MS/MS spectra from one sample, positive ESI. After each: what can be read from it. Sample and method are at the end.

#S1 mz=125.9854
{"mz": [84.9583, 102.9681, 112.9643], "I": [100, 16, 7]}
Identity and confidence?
Reads as calcium adduct ion (CaC3H4NO2+). A better scan would help confirm this. Elutes at 51 s.

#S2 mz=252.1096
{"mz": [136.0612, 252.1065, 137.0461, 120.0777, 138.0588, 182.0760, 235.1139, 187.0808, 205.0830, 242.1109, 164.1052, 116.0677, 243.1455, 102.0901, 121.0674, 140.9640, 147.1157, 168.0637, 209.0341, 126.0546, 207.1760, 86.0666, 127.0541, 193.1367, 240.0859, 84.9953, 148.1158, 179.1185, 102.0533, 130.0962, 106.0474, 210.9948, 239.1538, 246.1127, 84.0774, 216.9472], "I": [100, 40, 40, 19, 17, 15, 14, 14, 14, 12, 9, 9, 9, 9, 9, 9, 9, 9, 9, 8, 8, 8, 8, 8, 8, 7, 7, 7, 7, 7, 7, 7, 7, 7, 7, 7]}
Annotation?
C10H14N5O3+; most likely C10H13N5O3 as [M+H]+. No structure assigned. A better scan would help confirm this. Elutes at 51 s.
Fragment ions: 126.0546 C6H8NO2+ | 136.0612 C5H6N5+ | 137.0461 C5H5N4O+ | 252.1065 C10H14N5O3+ (precursor)
Structure candidates for C10H13N5O3 [M+H]+, most likely first: cordycepin, Nc1ncnc2c1ncn2C1OC(CO)CC1O 24% | 5'-deoxyadenosine, CC1OC(n2cnc3c(N)ncnc32)C(O)C1O 6% | Deoxyadenosine, Nc1ncnc2c1ncn2C1CC(O)C(CO)O1 4% | Oxetanocin A, Nc1ncnc2c1ncn2C1OC(CO)C1CO 4% | not listed 62%

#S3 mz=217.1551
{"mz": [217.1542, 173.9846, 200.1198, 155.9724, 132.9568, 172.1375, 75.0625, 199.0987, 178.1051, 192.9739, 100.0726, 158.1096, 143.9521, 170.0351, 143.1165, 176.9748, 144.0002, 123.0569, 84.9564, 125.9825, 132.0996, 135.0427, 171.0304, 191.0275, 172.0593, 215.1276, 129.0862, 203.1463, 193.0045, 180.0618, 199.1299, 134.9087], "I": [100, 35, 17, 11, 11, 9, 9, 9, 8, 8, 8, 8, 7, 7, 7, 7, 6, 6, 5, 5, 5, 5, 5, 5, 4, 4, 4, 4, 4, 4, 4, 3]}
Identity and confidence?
Tentative composition C10H21N2O3+. A better scan would help confirm this. Elutes at 52 s.

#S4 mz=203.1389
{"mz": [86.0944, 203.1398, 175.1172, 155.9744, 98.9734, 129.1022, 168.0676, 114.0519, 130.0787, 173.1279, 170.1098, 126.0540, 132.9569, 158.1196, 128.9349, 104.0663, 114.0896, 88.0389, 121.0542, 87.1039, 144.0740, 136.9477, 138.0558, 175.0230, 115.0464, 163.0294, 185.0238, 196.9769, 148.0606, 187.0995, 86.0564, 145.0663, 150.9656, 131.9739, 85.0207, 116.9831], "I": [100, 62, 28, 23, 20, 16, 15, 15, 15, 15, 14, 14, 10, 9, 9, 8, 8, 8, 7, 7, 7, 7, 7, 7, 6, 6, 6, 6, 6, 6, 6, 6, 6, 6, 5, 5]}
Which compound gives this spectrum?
Composition C9H19N2O3+; not identified further. A better scan would help confirm this. Much of the strong signal is not assigned to this ion. Elutes at 53 s.

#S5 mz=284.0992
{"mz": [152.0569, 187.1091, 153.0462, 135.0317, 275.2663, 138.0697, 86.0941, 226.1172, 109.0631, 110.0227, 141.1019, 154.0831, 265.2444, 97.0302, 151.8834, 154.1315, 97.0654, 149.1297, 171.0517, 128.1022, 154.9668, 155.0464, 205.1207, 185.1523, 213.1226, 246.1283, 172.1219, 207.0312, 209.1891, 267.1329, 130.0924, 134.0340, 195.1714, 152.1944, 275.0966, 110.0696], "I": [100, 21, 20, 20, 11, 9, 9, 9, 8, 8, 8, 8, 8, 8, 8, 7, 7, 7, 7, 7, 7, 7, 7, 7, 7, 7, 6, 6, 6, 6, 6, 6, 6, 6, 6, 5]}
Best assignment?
Tentative composition C10H14N5O5+. Elutes at 53 s.
Fragment ions: 97.0654 C6H9O+ | 110.0227 C5H4NO2+ | 134.0340 C6H4N3O+ | 135.0317 C7H5NO2+• | 141.1019 C7H13N2O+ | 152.0569 C5H6N5O+

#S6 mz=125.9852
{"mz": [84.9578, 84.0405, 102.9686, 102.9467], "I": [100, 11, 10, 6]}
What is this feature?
Reads as calcium adduct ion (CaC3H4NO2+). Elutes at 54 s.

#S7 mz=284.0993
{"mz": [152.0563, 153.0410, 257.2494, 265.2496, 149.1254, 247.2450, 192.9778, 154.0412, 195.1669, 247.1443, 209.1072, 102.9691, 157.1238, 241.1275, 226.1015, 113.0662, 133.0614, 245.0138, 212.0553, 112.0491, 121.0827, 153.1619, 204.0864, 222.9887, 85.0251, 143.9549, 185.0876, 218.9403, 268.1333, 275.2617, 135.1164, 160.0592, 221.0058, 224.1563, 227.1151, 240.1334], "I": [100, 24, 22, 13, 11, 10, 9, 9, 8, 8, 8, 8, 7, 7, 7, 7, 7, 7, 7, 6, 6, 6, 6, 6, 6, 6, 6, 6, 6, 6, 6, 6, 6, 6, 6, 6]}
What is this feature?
Tentative composition C10H14N5O5+. Elutes at 54 s.
Fragment ions: 152.0563 C5H6N5O+ | 153.0410 C5H5N4O2+ | 160.0592 C6H10NO4+
Structure candidates for C10H13N5O5 [M+H]+, most likely first: Guanosine, Nc1nc2c(ncn2C2OC(CO)C(O)C2O)c(=O)[nH]1 19% | N=C1N=CN=C2N(C3OC(CO)C(O)C3O)C=NC12O 3% | Nc1c2ncn(C3OC(CO)C(O)C3O)c2nc[n+]1[O-] 3% | not listed 75%

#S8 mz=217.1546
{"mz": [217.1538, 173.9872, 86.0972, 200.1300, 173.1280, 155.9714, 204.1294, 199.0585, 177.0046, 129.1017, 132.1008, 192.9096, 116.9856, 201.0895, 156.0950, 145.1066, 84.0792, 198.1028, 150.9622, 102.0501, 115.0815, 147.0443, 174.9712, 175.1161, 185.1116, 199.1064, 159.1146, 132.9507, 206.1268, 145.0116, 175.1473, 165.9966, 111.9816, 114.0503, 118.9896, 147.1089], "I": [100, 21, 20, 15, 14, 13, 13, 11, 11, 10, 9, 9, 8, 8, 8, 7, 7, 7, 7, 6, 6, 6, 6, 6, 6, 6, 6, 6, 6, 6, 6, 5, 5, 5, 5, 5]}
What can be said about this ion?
Composition C10H21N2O3+; not identified further. A better scan would help confirm this. Elutes at 55 s.

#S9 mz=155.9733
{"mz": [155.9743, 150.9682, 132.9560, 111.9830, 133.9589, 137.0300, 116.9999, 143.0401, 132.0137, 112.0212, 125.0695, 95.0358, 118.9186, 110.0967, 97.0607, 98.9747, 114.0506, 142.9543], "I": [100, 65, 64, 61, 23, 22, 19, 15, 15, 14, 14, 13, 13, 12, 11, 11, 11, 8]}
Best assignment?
Precursor loses CO2 to 111.9830. Formula: undetermined. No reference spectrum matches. Elutes at 55 s.

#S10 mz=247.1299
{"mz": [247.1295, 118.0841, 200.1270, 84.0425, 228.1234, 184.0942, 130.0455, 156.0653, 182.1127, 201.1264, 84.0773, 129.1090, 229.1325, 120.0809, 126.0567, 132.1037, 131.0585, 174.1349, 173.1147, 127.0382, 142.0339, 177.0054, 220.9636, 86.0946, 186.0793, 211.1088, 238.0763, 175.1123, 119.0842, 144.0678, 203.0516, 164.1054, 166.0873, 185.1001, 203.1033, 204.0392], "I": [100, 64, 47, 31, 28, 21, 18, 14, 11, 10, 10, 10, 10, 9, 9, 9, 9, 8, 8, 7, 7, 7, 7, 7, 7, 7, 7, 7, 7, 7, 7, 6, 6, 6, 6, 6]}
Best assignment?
Tentative composition C10H19N2O5+. A better scan would help confirm this. Elutes at 56 s.

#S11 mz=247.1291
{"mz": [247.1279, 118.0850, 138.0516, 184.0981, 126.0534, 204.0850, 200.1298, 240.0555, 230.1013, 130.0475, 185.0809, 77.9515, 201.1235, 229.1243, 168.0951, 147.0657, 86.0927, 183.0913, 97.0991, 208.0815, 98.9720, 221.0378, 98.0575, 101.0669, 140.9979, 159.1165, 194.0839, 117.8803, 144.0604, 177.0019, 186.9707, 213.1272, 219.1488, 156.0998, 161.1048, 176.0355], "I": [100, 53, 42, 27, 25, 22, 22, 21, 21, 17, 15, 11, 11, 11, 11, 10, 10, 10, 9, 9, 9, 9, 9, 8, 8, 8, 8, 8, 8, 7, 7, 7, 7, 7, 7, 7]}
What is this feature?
C10H19N2O5+; most likely C10H18N2O5 as [M+H]+. No structure assigned. Elutes at 57 s.

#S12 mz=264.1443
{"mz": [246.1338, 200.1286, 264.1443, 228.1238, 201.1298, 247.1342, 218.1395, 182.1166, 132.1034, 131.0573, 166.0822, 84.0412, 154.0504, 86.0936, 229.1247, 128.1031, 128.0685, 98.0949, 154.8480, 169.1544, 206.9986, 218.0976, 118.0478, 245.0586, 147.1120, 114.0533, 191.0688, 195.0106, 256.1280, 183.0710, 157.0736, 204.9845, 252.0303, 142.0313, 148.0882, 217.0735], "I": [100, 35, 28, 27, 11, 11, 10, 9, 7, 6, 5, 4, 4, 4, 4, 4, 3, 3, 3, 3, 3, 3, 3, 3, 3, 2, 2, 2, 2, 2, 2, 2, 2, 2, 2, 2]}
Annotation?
Composition C11H22NO6+; not identified further. A better scan would help confirm this. Elutes at 58 s.
Fragment ions: 182.1166 C10H16NO2+ loss of CH6O4 | 246.1338 C11H20NO5+ loss of H2O | 264.1443 C11H22NO6+ (precursor)

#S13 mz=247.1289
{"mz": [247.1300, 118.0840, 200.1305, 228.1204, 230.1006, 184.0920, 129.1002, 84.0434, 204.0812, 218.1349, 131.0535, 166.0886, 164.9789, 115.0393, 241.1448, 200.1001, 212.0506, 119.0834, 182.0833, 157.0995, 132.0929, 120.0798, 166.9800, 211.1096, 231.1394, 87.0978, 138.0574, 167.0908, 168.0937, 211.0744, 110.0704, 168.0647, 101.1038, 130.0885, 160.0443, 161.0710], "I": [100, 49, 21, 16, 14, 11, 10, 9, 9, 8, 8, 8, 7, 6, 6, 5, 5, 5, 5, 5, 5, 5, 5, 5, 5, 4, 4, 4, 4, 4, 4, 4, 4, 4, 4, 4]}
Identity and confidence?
Precursor loses NH3 to 230.1006. Small ions: 115.0393 C5H7O3+, 110.0704 C5H8N3+, 84.0434 C4H6NO+. Formula: undetermined. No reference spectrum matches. Elutes at 58 s.

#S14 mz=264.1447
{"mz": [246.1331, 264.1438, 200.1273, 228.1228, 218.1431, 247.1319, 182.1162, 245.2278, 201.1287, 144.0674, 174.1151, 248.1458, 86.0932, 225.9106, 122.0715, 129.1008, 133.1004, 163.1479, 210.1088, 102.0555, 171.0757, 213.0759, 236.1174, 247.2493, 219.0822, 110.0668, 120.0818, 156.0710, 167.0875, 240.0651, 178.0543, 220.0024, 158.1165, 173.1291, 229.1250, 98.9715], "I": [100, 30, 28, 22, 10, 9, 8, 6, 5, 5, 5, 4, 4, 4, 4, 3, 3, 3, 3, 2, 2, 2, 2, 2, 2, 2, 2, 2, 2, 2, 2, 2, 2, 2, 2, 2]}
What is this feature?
Composition C11H22NO6+; not identified further. A better scan would help confirm this. Elutes at 59 s.
Fragment ions: 182.1162 C10H16NO2+ loss of CH6O4 | 200.1273 C10H18NO3+ loss of CH2O2 + H2O | 228.1228 C11H18NO4+ loss of 2 H2O | 246.1331 C11H20NO5+ loss of H2O | 264.1438 C11H22NO6+ (precursor)

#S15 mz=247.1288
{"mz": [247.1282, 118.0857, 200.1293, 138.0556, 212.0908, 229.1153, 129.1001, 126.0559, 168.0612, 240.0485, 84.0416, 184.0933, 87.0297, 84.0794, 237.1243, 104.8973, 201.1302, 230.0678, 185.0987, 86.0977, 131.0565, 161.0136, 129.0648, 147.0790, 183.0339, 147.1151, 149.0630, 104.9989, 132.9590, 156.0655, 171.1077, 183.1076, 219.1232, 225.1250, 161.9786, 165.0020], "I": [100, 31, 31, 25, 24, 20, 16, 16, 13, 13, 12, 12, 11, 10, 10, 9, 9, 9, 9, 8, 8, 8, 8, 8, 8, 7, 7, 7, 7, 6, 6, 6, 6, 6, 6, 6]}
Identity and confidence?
Tentative composition C10H19N2O5+. A better scan would help confirm this. Elutes at 60 s.

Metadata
Organism: Mus musculus
Mass spectrometer: maXis
Study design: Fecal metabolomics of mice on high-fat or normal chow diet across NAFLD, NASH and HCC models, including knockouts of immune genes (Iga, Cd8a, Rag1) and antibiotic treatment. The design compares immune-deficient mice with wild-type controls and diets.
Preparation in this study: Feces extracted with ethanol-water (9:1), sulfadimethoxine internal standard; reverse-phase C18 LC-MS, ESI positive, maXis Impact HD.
Sample: health: NASH, HCC, no IgA; treatment: high-fat diet; time: 11 months; extract: ethanol-water (9:1); method: reverse phase C18, ESI positive, maXis Impact HD; genotype: Iga knockout; antibiotics: none; strain: C57Bl/6; material: feces
Study: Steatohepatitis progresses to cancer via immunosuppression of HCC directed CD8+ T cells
